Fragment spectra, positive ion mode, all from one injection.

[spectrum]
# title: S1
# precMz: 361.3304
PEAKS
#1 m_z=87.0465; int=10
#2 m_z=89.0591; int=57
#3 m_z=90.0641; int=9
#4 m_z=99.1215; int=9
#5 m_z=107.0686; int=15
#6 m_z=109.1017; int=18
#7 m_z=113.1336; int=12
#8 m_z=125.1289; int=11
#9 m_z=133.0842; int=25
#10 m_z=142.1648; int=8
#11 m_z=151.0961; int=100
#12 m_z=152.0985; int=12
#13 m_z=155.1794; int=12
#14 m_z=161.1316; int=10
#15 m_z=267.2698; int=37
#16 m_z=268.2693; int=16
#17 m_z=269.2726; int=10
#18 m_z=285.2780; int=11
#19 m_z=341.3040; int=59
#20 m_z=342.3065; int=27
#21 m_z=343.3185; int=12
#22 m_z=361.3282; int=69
Tentatively 2-[2-(2-pentadecoxyethoxy)ethoxy]ethanol, CCCCCCCCCCCCCCCOCCOCCOCCO or a related isomer (C21H44O4, [M+H]+). Retention 7.8 min.
Possible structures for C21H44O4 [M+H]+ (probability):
  2-[2-(2-pentadecoxyethoxy)ethoxy]ethanol, CCCCCCCCCCCCCCCOCCOCCOCCO, p=58%
  2-[2-[2-(3,7,11-trimethyldodecoxy)ethoxy]ethoxy]ethanol, CC(C)CCCC(C)CCCC(C)CCOCCOCCOCCO, p=3%
  other, p=39%
Assigned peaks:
  109.1017 C8H13+
  113.1336 C8H17+
  151.0961 C6H15O4+
  155.1794 C11H23+
  161.1316 C12H17+
  267.2698 C18H35O+ (C3H10O3 lost)
  285.2780 C18H37O2+ (C3H8O2 lost)
  343.3185 C21H43O3+ (H2O lost)
  361.3282 precursor

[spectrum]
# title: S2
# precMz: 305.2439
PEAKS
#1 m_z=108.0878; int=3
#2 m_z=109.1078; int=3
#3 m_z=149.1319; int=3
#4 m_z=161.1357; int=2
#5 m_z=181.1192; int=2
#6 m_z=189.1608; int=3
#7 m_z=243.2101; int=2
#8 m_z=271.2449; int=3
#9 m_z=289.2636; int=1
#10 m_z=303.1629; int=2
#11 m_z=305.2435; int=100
The ion is C18H34NaO2+. This ion alone may not settle the call. Retention 7.8 min.

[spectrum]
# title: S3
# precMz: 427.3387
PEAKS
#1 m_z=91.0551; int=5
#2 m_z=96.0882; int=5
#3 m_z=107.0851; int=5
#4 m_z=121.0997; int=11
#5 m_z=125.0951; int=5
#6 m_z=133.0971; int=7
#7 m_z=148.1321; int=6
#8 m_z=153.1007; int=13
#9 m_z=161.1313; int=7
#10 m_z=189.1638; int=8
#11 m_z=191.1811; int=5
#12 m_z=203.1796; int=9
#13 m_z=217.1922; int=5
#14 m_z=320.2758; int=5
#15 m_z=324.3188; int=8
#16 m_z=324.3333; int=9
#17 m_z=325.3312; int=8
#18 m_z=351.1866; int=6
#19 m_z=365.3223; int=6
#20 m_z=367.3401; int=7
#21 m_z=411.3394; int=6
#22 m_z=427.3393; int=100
The ion is C23H48NaO5+. This ion alone may not settle the call. Retention 7.8 min.

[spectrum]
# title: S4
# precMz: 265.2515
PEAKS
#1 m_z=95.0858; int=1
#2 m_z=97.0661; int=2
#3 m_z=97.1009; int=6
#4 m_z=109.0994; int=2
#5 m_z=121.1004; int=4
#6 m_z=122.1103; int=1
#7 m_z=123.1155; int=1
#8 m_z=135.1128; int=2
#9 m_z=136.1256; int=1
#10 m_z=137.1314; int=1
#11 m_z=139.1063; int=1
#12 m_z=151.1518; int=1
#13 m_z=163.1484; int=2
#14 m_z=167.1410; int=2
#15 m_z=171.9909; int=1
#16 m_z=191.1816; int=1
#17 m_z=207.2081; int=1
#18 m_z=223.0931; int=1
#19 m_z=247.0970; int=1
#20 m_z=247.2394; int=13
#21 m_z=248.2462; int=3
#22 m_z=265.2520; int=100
The ion is C18H33O+. A better scan would help confirm this. Retention 7.8 min.

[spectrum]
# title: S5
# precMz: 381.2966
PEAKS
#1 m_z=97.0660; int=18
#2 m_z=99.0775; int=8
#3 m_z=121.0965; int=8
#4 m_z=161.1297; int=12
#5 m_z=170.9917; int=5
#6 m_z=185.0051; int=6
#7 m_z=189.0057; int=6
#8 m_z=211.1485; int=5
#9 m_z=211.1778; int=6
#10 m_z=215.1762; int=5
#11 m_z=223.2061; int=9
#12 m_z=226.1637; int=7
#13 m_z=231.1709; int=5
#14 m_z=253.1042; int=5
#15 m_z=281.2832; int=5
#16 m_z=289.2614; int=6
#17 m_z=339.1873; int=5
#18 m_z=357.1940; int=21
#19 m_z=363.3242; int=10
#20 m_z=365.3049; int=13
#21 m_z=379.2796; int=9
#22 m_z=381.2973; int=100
The ion is C21H42NaO4+. This ion alone may not settle the call. Retention 7.8 min.

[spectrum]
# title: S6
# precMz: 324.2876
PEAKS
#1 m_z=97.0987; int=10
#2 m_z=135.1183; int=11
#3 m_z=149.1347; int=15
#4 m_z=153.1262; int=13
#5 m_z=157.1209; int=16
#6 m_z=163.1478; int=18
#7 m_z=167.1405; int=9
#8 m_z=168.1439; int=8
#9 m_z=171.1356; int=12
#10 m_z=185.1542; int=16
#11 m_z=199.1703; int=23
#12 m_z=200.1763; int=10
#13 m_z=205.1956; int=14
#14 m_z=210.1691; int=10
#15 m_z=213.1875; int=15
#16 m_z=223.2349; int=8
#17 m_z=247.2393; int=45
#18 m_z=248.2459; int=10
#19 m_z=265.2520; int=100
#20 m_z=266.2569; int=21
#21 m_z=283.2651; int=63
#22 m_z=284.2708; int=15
The ion is C20H38NO2+. A better scan would help confirm this. Retention 7.8 min.

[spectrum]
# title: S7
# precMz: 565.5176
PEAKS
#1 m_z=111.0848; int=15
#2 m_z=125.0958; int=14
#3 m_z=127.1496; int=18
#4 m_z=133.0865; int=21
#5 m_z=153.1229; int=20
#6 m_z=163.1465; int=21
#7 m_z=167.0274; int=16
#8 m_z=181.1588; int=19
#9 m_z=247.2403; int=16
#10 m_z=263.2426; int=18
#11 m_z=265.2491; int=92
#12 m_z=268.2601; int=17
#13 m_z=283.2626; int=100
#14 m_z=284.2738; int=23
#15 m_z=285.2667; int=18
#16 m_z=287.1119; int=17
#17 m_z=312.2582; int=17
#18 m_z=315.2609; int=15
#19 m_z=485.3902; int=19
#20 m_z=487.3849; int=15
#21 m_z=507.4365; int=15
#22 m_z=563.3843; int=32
The ion is C36H69O4+. Some main peaks are unassigned, so the spectrum may be mixed. Retention 7.8 min.

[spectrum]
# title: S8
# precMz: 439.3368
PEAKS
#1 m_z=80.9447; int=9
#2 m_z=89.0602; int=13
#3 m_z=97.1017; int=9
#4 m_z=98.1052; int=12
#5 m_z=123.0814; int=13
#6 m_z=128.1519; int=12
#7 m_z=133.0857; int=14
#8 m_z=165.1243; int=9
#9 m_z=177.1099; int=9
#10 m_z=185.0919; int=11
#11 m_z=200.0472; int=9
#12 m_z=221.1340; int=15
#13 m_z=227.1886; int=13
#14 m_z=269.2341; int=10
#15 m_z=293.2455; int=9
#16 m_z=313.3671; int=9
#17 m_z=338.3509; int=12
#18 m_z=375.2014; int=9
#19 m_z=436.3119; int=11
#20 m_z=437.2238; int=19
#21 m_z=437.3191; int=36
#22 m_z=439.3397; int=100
Ion formula probably C24H48NaO5+. This ion alone may not settle the call. Retention 7.8 min.

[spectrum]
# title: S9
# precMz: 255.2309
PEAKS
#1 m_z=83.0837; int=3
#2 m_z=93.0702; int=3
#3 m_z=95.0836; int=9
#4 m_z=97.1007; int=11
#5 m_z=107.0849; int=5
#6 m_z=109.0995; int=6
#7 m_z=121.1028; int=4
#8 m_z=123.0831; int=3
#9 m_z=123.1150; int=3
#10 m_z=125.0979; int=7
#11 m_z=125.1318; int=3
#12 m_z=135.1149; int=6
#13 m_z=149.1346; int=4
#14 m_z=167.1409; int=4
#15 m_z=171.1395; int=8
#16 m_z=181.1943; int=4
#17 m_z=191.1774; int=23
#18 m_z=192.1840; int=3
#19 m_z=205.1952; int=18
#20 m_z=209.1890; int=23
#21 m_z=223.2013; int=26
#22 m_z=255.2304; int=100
The ion is C16H31O2+. A better scan would help confirm this. Retention 7.8 min.

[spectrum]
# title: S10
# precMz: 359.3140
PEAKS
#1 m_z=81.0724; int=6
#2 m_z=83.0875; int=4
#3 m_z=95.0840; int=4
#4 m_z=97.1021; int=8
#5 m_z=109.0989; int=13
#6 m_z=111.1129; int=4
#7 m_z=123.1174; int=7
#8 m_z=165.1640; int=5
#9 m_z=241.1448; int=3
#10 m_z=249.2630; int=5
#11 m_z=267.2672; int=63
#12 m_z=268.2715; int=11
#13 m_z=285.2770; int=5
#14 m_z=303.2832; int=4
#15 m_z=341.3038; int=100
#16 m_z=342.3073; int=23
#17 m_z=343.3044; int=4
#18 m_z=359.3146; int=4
Likely the lipid MG 18:0 (C21H42O4, [M+H]+). Retention 7.9 min.
Assigned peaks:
  97.1021 C7H13+
  123.1174 C9H15+
  165.1640 C12H21+ (C9H22O4 lost)
  267.2672 C18H35O+ (C3H8O3 lost)
  285.2770 C18H37O2+ (C3H6O2 lost)
  341.3038 C21H41O3+ (H2O lost)
  359.3146 precursor

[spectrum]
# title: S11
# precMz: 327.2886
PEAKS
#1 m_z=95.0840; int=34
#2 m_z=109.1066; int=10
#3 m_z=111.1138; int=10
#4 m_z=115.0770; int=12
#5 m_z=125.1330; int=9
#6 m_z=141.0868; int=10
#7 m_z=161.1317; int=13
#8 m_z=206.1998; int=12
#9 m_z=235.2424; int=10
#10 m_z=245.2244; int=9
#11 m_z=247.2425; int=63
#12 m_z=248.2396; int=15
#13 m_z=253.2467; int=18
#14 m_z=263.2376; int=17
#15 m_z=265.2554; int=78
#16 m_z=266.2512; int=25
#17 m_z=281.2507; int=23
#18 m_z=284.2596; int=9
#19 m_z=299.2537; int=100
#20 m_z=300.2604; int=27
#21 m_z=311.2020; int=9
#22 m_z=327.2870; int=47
Ion formula probably C20H39O3+. Some main peaks are unassigned, so the spectrum may be mixed. Retention 7.9 min.

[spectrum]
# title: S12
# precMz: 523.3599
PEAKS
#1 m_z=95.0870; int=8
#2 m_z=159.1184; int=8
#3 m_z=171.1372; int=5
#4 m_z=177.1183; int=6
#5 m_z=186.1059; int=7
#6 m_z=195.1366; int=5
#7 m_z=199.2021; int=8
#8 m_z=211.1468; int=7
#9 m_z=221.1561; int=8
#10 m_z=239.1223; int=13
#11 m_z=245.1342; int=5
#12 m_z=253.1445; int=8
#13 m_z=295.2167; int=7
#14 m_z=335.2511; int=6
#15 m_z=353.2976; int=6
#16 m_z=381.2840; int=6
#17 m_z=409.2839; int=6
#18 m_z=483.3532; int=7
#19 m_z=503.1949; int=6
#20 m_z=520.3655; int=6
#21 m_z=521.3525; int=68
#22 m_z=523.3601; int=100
The ion is C28H52NaO7+. This ion alone may not settle the call. Retention 7.9 min.

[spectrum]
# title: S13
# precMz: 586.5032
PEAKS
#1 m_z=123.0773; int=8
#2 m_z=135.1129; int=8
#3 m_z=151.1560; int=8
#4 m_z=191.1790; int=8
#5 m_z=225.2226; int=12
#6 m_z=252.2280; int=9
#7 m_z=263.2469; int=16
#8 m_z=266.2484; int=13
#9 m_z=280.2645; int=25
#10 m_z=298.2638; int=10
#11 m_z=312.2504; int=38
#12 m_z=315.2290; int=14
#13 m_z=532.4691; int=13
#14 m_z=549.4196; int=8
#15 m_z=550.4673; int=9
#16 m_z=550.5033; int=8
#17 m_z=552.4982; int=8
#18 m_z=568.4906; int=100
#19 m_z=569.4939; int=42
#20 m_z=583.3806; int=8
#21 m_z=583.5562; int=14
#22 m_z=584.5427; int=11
Ion formula probably C34H68NO6+. Retention 7.9 min.
Assigned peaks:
  191.1790 C14H23+
  225.2226 C15H29O+
  266.2484 C17H32NO+
  280.2645 C18H34NO+
  312.2504 C18H34NO3+
  315.2290 C21H31O2+
  568.4906 C34H66NO5+ (H2O lost)

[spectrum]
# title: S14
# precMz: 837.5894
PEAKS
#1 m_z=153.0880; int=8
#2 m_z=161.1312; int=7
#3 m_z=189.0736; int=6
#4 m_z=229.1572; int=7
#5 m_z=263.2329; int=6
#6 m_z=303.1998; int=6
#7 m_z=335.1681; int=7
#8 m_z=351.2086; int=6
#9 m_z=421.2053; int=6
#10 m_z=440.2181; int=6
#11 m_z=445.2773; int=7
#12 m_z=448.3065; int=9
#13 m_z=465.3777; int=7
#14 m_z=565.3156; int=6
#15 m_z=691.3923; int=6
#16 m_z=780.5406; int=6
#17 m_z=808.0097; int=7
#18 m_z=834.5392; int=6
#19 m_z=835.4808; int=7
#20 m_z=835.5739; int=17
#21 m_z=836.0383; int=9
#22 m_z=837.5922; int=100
Ion formula probably C42H86NaO14+. This ion alone may not settle the call. Retention 7.9 min.

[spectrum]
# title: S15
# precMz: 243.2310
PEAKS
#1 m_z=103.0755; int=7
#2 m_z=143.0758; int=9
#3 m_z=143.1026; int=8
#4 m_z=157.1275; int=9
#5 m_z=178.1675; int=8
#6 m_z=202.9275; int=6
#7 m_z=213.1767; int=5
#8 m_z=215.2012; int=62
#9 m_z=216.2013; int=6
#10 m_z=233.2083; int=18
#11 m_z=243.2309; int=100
C15H31O2+; most likely C15H30O2 as [M+H]+. No structure assigned. Likely class: Fatty Acyls. A better scan would help confirm this. Retention 7.9 min.
Possible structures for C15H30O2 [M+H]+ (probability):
  Methyl tetradecanoate, CCCCCCCCCCCCCC(=O)OC, p=32%
  Ethyl tridecanoate, CCCCCCCCCCCCC(=O)OCC, p=8%
  Isoamyl decanoate, CCCCCCCCCC(=O)OCCC(C)C, p=8%
  Pentyl decanoate, CCCCCCCCCC(=O)OCCCCC, p=5%
  nonyl hexanoate, CCCCCCCCCOC(=O)CCCCC, p=4%
  other, p=43%
Assigned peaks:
  103.0755 C5H11O2+ (C10H20 lost)
  215.2012 C13H27O2+ (C2H4 lost)
  243.2309 precursor

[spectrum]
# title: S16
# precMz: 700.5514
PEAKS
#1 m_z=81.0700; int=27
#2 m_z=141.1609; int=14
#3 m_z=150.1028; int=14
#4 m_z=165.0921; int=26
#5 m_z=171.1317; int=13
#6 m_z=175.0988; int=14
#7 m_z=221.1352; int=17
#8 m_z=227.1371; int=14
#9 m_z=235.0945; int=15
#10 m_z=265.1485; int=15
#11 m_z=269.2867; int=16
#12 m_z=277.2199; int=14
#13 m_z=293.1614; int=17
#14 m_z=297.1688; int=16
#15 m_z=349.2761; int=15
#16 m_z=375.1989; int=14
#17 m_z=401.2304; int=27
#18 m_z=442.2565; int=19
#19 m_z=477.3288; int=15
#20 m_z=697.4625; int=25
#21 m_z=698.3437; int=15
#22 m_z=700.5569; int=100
The ion is C36H78NO11+. A better scan would help confirm this. Retention 8.0 min.

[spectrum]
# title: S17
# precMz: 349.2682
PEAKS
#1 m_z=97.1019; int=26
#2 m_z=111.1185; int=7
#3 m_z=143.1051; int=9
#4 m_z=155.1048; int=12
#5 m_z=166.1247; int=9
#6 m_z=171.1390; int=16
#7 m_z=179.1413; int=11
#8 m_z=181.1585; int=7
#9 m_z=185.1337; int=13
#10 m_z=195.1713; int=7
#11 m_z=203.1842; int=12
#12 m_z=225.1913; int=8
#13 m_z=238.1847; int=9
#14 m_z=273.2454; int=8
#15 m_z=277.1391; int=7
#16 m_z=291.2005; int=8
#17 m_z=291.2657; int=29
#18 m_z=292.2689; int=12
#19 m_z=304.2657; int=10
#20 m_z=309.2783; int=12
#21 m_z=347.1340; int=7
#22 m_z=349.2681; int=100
Ion formula probably C20H38NaO3+. This ion alone may not settle the call. Retention 8.0 min.

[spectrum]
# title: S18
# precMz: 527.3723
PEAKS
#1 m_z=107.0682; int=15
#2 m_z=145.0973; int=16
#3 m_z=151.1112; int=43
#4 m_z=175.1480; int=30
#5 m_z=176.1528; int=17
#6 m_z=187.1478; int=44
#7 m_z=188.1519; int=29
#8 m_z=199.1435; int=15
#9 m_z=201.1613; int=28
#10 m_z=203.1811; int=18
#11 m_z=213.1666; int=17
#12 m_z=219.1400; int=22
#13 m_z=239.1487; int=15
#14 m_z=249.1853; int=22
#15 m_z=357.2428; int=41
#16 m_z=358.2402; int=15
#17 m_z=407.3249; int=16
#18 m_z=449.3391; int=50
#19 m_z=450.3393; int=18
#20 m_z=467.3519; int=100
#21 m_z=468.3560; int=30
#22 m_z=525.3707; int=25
Ion formula probably C33H51O5+. Retention 8.0 min.

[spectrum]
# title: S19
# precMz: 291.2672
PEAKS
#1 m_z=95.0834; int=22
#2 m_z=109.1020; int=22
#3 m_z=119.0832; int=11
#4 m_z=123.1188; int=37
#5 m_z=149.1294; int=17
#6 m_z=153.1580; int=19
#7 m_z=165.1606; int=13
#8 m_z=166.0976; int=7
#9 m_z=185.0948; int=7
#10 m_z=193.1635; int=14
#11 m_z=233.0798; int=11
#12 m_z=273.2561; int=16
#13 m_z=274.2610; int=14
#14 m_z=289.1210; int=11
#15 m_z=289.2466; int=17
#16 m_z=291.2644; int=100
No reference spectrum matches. No formula scored well. Neutral losses: H2O to 273.2561. Low-mass fragments fit 109.1020 C8H13+. Retention 8.0 min.

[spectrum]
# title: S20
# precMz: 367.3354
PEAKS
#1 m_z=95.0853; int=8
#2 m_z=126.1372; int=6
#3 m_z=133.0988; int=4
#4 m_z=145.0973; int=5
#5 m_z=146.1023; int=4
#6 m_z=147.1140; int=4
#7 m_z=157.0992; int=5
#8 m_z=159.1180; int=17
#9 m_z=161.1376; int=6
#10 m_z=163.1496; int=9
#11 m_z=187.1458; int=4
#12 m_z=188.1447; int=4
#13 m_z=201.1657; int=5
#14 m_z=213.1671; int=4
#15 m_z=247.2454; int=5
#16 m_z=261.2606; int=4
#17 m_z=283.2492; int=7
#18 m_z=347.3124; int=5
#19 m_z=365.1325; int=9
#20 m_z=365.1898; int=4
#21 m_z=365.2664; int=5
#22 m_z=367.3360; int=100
The ion is C27H43+. A better scan would help confirm this. Retention 8.0 min.

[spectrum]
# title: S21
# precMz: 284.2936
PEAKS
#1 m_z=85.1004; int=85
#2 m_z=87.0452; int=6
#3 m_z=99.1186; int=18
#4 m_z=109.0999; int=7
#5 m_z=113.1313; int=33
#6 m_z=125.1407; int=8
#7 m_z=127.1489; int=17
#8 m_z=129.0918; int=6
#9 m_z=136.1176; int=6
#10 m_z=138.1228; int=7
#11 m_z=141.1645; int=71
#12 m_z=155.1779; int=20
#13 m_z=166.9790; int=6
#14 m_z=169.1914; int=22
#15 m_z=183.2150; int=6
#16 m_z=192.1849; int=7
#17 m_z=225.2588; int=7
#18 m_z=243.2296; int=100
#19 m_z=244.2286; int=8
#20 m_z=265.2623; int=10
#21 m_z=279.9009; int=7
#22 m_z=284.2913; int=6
The ion is C18H38NO+. A better scan would help confirm this. Retention 8.0 min.
Assigned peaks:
  85.1004 C6H13+ (C12H25NO lost)
  109.0999 C8H13+ (C10H25NO lost)
  113.1313 C8H17+ (C10H21NO lost)
  127.1489 C9H19+ (C9H19NO lost)
  141.1645 C10H21+ (C8H17NO lost)
  155.1779 C11H23+ (C7H15NO lost)
  225.2588 C16H33+ (C2H5NO lost)
  284.2913 precursor

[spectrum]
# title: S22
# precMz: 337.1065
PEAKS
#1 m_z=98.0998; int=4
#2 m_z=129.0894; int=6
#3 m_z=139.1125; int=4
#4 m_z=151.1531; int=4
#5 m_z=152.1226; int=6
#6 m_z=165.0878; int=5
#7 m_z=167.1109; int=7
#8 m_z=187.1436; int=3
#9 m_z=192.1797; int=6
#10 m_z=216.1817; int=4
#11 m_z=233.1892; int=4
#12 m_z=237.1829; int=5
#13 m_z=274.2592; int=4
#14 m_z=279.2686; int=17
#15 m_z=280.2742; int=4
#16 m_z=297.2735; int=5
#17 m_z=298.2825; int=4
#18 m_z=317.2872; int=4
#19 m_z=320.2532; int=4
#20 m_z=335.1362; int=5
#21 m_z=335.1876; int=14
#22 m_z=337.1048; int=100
Ion formula probably C18H18NaO5+. A better scan would help confirm this. Retention 8.0 min.

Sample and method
Species: Homo sapiens
Mass spectrometer: maXis
Preparation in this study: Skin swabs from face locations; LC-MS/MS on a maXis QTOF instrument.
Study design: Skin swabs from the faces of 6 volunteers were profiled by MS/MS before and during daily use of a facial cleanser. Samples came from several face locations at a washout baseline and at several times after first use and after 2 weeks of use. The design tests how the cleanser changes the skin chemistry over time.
Sample metadata: treatment: Colgate facial cleanser; time: day 14, 84 hours after use; material: facial skin swab
Study: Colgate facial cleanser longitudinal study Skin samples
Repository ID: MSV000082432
